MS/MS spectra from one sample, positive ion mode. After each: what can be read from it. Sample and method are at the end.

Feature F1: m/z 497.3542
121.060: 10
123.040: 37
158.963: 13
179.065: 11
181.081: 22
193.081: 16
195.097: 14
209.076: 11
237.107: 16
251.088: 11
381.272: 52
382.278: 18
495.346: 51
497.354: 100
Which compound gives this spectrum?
Tentative composition C30H50NaO4+. This scan alone may not settle the call. It comes off at 515 s.

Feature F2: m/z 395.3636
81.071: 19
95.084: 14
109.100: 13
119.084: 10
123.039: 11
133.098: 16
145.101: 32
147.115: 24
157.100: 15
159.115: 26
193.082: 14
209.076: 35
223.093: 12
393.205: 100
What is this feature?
Tentative composition C29H47+. The call may need more than this one scan. Much of the strong signal is not assigned to this ion. It comes off at 550 s.

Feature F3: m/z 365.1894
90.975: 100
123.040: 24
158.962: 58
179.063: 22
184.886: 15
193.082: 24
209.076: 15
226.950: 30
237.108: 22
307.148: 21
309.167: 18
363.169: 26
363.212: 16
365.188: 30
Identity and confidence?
Tentative composition C18H30NaO6+. The call may need more than this one scan. Much of the strong signal is not assigned to this ion. It comes off at 616 s.

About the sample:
Species: Mus musculus
Instrument: maXis
Study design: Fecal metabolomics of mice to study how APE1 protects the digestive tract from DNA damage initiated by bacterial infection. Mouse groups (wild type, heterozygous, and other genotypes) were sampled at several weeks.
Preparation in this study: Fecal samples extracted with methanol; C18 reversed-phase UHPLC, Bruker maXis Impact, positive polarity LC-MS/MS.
Sample: material: feces; extract: methanol; method: C18 RP-UHPLC, positive mode, maXis Impact
Study: SEED Mouse Fecal
Tags: mouse, fecal, SEED
